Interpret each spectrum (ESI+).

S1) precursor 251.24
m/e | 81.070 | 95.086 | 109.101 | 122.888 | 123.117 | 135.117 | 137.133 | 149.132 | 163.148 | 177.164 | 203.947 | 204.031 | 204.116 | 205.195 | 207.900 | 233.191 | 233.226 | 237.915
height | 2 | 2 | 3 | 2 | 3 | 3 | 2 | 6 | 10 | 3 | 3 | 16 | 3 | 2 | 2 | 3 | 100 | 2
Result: Formula: undetermined. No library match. Retention 23.7 min.

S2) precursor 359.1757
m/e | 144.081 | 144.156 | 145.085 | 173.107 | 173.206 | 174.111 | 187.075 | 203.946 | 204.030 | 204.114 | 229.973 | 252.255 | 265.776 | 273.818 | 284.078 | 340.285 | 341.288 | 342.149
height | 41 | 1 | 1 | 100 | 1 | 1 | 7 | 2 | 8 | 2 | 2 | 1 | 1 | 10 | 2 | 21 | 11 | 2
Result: By mass alone: 173.107 C11H13N2+, 144.081 C10H10N+. Formula: undetermined. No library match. Retention 22.5 min.

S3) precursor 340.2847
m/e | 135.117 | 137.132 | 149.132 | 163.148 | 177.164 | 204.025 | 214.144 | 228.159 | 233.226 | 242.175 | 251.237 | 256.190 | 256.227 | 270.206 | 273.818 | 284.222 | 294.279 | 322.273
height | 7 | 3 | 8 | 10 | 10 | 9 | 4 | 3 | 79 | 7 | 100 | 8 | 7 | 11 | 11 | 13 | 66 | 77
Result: By mass alone: 163.148 C12H19+, 149.132 C11H17+, 135.117 C10H15+. Formula: undetermined. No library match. Retention 20.7 min.

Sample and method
Organism listed for the study: Bacteria
Acquired on: LTQ Orbitrap
Sample metadata: material: fermentation extract (cells and resin, ethyl acetate); medium: ISP-2 broth with sea salt; method: LTQ Orbitrap positive mode; strain: isolate KP137
Project: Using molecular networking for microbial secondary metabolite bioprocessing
Tags: Actinomycetes, Bacillus
Repository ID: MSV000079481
